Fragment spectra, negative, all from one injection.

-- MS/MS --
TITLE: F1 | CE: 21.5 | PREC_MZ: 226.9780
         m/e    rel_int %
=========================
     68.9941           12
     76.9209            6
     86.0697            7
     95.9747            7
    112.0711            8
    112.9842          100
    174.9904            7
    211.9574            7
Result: Reads as inorganic or metal-containing ion. Estimated probability 0.65. It comes off at 123 s.

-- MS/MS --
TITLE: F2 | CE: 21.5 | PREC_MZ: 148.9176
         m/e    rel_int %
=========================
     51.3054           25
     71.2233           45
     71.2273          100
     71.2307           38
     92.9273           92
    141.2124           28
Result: Reads as inorganic or metal-containing ion. This scan alone may not settle the call. Estimated probability 0.78. It comes off at 124 s.

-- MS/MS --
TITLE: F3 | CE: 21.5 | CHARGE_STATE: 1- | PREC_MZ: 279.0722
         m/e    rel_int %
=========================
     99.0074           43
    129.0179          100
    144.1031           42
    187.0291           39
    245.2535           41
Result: The ion is C10H15O9-. This scan alone may not settle the call. It comes off at 124 s.

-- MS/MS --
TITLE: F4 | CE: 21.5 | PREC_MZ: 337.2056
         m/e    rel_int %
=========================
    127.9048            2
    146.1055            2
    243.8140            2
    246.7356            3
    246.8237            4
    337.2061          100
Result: Ion formula probably C16H33O5S-. Another ion of the same compound would help confirm this. It comes off at 124 s.

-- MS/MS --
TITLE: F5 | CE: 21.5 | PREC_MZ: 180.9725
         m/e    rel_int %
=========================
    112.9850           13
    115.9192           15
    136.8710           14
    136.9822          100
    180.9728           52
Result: Reads as inorganic or metal-containing ion. Estimated probability 0.80. It comes off at 124 s.

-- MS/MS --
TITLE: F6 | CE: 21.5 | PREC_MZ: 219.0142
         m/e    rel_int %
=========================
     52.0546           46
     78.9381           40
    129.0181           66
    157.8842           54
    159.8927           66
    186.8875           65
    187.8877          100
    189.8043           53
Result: Reads as inorganic or metal-containing ion. Estimated probability 0.80. It comes off at 124 s.

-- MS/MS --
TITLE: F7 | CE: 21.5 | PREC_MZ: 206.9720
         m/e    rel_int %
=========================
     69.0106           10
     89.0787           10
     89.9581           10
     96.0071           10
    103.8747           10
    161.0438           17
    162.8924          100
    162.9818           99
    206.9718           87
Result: Reads as inorganic or metal-containing ion. This scan alone may not settle the call. Estimated probability 0.78. It comes off at 124 s.

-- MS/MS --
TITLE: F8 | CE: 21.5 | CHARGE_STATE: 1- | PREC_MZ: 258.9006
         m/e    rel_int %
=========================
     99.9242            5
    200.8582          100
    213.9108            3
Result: Reads as inorganic or metal-containing ion. This scan alone may not settle the call. Estimated probability 0.78. It comes off at 125 s.

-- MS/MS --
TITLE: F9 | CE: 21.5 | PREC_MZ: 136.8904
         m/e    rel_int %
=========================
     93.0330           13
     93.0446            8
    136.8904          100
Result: Reads as inorganic or metal-containing ion. This scan alone may not settle the call. Estimated probability 0.78. It comes off at 126 s.

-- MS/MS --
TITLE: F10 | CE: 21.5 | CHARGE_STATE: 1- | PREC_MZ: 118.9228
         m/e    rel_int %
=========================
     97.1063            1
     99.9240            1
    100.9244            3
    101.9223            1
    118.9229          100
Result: Reads as inorganic or metal-containing ion. Estimated probability 0.80. It comes off at 126 s.

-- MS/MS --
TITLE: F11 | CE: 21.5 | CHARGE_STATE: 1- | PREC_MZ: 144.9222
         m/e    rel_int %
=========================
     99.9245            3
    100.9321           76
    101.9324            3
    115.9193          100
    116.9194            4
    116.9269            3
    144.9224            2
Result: Reads as inorganic or metal-containing ion. Estimated probability 0.80. It comes off at 127 s.

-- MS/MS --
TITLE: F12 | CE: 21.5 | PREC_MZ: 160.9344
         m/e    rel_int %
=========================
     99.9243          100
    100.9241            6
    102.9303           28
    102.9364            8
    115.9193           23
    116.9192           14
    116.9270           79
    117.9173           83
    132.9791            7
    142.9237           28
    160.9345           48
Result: Reads as inorganic or metal-containing ion. Estimated probability 0.80. The spectrum may be mixed. It comes off at 129 s.

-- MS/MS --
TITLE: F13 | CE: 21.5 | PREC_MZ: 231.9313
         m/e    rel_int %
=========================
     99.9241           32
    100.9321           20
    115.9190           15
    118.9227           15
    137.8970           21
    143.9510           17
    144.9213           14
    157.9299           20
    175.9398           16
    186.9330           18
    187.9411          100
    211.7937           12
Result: Reads as inorganic or metal-containing ion. Estimated probability 0.80. It comes off at 130 s.

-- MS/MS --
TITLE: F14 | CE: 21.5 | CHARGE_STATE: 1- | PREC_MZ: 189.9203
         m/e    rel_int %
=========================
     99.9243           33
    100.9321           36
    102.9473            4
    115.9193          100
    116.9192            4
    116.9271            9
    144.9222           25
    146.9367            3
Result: Reads as inorganic or metal-containing ion. Estimated probability 0.80. It comes off at 130 s.

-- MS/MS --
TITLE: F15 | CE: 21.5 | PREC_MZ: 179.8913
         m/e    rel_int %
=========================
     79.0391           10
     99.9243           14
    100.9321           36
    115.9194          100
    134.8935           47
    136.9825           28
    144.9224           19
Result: Reads as inorganic or metal-containing ion. Estimated probability 0.80. It comes off at 131 s.

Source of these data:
Source: Solanum lycopersicum
Mass spectrometer: Thermo Q Exactive Plus Orbitrap
Study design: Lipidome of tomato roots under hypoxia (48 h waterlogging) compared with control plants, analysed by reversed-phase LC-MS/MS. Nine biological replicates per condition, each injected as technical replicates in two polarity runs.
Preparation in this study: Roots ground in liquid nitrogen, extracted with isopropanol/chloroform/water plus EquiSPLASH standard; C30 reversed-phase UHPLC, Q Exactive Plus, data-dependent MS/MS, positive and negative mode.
Strain: Moneymaker
Treatment: control (no waterlogging)
Method: C30 reversed phase, negative mode
Extract: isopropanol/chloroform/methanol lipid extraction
Material: roots
Data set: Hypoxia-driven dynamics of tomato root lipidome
